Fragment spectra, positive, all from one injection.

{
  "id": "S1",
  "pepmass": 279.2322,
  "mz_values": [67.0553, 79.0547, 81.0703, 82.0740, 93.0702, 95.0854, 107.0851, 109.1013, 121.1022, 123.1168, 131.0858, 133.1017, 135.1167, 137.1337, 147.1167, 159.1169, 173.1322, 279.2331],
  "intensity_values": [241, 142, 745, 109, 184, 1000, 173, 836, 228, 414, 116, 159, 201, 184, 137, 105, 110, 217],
  "ion": ["", "C6H7+", "C6H9+", "", "C7H9+", "C7H11+", "C8H11+", "C8H13+", "", "C9H15+", "C10H11+", "C10H13+", "C10H15+", "", "C11H15+", "", "", "precursor"]
}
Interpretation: Likely the lipid FA 18:3 (C18H30O2, [M+H]+). RT = 8.2 min

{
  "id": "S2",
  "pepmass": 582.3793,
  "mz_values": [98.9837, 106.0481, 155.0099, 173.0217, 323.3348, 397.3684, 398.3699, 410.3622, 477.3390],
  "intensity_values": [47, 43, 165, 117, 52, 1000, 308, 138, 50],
  "ion": ["H4O4P+", "", "C3H8O5P+", "C3H10O6P+", "", "C25H49O3+", "", "C25H48NO3+", ""]
}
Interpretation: Tentatively the lipid LPS 22:0 (C28H56NO9P, [M+H]+). RT = 8.8 min

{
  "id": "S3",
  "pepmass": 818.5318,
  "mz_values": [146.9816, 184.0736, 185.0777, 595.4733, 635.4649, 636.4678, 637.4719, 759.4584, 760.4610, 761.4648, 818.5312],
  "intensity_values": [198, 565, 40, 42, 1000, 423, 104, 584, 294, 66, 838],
  "ion": ["C2H5NaO4P+", "", "", "C39H63O4+", "", "", "", "C41H69NaO9P+ (C3H9N lost)", "", "", "precursor"]
}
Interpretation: C44H78NNaO9P+; most likely C44H78NO9P as [M+Na]+. No structure assigned. RT = 8.9 min

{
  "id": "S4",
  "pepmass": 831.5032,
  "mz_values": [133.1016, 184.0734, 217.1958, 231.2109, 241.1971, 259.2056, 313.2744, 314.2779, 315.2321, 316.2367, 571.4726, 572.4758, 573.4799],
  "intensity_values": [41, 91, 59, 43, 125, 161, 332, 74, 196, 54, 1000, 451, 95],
  "ion": ["C10H13+", "", "C16H25+", "C17H27+", "", "C18H27O+", "C19H37O3+", "", "C21H31O2+", "", "C37H63O4+", "", ""]
}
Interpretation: Tentatively the lipid PI 34:4 (C43H75O13P, [M+H]+). RT = 9.1 min

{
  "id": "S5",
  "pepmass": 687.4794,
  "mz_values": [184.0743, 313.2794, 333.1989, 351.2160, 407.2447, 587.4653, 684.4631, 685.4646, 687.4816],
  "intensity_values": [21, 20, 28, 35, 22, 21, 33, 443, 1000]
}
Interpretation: Ion formula probably C38H70O8P+. The selected precursor is its M+2 isotope peak. RT = 9.3 min

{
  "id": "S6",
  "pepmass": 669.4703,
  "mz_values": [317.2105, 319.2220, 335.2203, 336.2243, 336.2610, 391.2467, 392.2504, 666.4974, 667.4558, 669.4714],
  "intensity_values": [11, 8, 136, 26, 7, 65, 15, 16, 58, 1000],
  "ion": ["C20H29O3+", "", "C18H32NaO4+", "", "", "", "", "", "", "precursor"]
}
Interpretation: Ion formula probably C39H66NaO7+. RT = 9.5 min

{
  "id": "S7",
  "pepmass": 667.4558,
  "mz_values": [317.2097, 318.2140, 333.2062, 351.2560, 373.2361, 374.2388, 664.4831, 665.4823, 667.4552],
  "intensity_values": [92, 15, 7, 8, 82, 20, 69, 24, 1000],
  "ion": ["C18H30NaO3+", "", "C20H29O4+", "", "C21H34NaO4+", "", "", "", "precursor"]
}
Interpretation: Ion formula probably C39H64NaO7+. RT = 9.6 min.
Structure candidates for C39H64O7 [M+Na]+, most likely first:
DG(9D3/9D3/0:0), CCCc1oc(CCCCCCCCC(=O)OCC(CO)OC(=O)CCCCCCCCc2oc(CCC)c(C)c2C)c(C)c1C: 0.29
CCCc1oc(CCCCCCCCC(=O)OCC(O)COC(=O)CCCCCCCCc2oc(CCC)c(C)c2C)c(C)c1C (in silico): 0.06
CCCCCCc1ccc(CCCCCCCC(=O)OCC(O)COC(=O)CCCCCCCc2ccc(CCCCCC)o2)o1: 0.04
not listed: 0.61

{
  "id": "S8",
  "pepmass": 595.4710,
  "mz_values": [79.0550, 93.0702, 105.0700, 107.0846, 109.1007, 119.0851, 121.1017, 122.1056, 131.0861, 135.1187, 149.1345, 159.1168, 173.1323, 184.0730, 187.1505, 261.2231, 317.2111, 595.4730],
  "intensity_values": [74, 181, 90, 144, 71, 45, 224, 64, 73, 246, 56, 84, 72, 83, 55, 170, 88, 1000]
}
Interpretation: Low-mass fragments fit 173.1323 C13H17+, 159.1168 C12H15+, 131.0861 C10H11+, 121.1017 C9H13+, 119.0851 C9H11+, 109.1007 C8H13+, 105.0700 C8H9+, 93.0702 C7H9+. Formula: undetermined. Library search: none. RT = 9.7 min

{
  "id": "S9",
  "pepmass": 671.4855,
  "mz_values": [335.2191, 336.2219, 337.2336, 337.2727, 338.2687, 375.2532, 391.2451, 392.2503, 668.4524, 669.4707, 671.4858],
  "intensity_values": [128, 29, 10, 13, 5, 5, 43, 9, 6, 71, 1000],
  "ion": ["C18H32NaO4+", "", "", "", "", "C23H35O4+", "C21H36NaO5+", "", "", "", "precursor"]
}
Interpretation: Ion formula probably C39H68NaO7+. RT = 9.8 min

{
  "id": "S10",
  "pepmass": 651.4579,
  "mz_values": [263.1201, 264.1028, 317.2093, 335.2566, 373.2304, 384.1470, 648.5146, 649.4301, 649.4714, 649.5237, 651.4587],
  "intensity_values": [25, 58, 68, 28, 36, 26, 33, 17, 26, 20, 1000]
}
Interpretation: Ion formula probably C39H64NaO6+. This scan alone may not settle the call. RT = 9.9 min

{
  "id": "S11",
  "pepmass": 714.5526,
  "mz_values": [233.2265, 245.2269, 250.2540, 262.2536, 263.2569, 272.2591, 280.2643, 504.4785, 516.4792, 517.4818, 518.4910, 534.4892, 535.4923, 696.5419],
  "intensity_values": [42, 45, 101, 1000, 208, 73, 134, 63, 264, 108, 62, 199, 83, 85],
  "ion": ["C17H29+", "C18H29+", "", "C18H32N+", "", "C16H34NO2+", "C18H34NO+", "C33H62NO2+", "C34H62NO2+", "", "", "C34H64NO3+", "", "C40H74NO8+ (H2O lost)"]
}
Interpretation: Tentatively the lipid HexCer 34:2;O3 (C40H75NO9, [M+H]+). RT = 10.0 min

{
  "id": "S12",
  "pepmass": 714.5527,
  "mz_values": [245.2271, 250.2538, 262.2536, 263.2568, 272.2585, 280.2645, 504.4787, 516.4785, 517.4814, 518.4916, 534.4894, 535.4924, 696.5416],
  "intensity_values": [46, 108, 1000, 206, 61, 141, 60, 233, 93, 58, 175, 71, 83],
  "ion": ["C18H29+", "C17H32N+", "C18H32N+", "", "C16H34NO2+", "C18H34NO+", "C33H62NO2+", "C34H62NO2+", "", "C34H64NO2+", "C34H64NO3+", "", "C40H74NO8+ (H2O lost)"]
}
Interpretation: Tentatively the lipid HexCer 34:2;O3 (C40H75NO9, [M+H]+). RT = 10.0 min

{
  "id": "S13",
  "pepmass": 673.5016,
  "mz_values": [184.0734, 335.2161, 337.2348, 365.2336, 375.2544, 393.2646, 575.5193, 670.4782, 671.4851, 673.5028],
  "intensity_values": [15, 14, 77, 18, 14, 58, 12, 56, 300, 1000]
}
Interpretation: Ion formula probably C39H70NaO7+. RT = 10.0 min

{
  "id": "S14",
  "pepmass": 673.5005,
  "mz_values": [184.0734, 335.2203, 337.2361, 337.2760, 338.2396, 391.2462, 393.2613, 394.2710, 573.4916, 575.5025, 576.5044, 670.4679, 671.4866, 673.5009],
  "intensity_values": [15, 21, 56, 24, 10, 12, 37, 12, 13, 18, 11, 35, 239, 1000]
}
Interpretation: Ion formula probably C39H70NaO7+. RT = 10.0 min

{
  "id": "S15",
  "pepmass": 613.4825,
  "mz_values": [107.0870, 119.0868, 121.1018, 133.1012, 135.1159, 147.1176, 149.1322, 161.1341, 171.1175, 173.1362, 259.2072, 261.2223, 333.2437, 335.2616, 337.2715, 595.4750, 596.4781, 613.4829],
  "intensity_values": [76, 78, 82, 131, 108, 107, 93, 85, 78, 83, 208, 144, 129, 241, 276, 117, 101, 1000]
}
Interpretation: Composition C39H65O5+; not identified further. This scan alone may not settle the call. RT = 10.2 min

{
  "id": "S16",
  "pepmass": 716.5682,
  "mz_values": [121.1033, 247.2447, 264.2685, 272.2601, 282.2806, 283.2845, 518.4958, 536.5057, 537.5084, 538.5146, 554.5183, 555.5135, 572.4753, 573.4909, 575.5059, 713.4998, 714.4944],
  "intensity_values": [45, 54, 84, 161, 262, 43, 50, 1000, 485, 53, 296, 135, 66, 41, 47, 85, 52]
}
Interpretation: Composition C40H78NO9+; not identified further. This scan alone may not settle the call. RT = 10.2 min

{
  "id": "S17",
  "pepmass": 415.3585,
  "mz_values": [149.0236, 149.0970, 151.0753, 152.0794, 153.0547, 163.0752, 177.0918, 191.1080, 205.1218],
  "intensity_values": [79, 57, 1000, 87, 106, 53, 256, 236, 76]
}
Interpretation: Formula candidates: C28H47O2+ (33% of fragment height). Under C28H47O2+: assigned ions: 205.1218 C13H17O2+, 177.0918 C11H13O2+, 163.0752 C10H11O2+, 151.0753 C9H11O2+, 149.0970 C10H13O+. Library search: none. RT = 10.2 min

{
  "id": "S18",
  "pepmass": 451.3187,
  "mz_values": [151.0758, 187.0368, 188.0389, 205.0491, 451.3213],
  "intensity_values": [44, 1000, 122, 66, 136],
  "ion": ["C9H11O2+", "C9H8NaO3+", "", "", "precursor"]
}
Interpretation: Ion formula probably C28H44NaO3+. This ion alone may not settle the call. RT = 10.3 min

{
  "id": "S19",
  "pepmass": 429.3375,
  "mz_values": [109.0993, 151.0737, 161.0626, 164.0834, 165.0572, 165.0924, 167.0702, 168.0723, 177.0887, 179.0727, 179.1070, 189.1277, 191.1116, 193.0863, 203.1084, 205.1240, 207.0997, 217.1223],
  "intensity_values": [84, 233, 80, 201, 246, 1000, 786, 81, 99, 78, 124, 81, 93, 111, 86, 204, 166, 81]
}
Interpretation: Composition C28H45O3+; not identified further. This scan alone may not settle the call. RT = 10.3 min

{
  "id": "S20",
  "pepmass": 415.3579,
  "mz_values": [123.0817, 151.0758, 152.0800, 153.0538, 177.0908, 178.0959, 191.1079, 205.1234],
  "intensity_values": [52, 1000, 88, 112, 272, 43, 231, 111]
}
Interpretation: Formula candidates: C28H47O2+ (41% of fragment height). Under C28H47O2+: main product ions: 205.1234 C13H17O2+, 177.0908 C11H13O2+, 151.0758 C9H11O2+. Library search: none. RT = 10.4 min

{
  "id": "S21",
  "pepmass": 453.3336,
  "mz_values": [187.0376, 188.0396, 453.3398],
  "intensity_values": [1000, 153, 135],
  "ion": ["C9H8NaO3+", "", ""]
}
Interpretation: Ion formula probably C28H46NaO3+. This ion alone may not settle the call. RT = 10.4 min

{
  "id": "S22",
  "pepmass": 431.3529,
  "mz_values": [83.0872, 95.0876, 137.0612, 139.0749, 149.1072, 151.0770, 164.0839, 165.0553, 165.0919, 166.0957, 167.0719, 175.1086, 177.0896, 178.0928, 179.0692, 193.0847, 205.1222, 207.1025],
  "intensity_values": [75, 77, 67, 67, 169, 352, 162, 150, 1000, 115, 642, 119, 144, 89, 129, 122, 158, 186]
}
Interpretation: Ion formula probably C28H47O3+. This scan alone may not settle the call. RT = 10.4 min

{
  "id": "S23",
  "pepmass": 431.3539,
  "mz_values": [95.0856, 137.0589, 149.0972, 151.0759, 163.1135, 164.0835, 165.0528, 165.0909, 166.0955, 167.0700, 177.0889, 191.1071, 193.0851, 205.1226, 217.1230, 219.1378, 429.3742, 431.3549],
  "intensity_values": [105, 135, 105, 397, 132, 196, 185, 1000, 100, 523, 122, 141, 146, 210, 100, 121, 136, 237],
  "ion": ["C7H11+", "C8H9O2+", "", "C9H11O2+", "", "C10H12O2+•", "", "C10H13O2+", "", "C9H11O3+", "", "C12H15O2+", "C11H13O3+", "C13H17O2+", "C14H17O2+", "C14H19O2+", "", "precursor"]
}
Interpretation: Ion formula probably C28H47O3+. This scan alone may not settle the call. RT = 10.4 min.
Structure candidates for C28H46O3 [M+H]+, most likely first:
CC1=C(C)C2=C(CCC(C)(CCCC(C)CCCC(C)CCCC(C)C)O2)C(=O)C1=O: 0.07
CC(=CCC1=C(O)C(C)=C(C)C(=O)C1=O)CCCC(C)CCCC(C)CCCC(C)C: 0.04
Cc1c(O)cc2c(c1C)OC(C)(CCCC(C)CCCC(C)CCCC(C)C)CC2=O: 0.03
not listed: 0.86

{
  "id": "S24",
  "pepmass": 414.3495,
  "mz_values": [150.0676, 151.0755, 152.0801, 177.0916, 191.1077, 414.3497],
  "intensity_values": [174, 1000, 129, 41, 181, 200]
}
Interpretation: Low-mass fragments fit 151.0755 C9H11O2+. Formula candidates: C24H49NO2P+ (54% of fragment height). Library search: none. RT = 10.5 min

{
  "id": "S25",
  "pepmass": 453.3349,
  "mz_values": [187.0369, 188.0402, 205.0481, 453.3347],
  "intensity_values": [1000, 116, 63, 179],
  "ion": ["C9H8NaO3+", "", "", "precursor"]
}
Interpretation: Ion formula probably C28H46NaO3+. RT = 10.5 min.
Structure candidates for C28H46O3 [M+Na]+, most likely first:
Cc1c(O)cc2c(c1C=O)OC(C)(CCCC(C)CCCC(C)CCCC(C)C)CC2: 0.11
Cc1cc(O)c(C=O)c2c1OC(C)(CCCC(C)CCCC(C)CCCC(C)C)CC2: 0.10
CC(=O)c1c(O)ccc2c1OC(C)(CCCC(C)CCCC(C)CCCC(C)C)CC2: 0.06
CC(=O)c1cc2c(cc1O)OC(C)(CCCC(C)CCCC(C)CCCC(C)C)CC2: 0.04
not listed: 0.69

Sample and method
Source given for the study: food metagenome
MS platform: maXis
Extract: ethanol
Method: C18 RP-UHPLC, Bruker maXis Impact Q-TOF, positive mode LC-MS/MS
Material: food and beverage
Study: Global Foodomics dataset 3500
Accession: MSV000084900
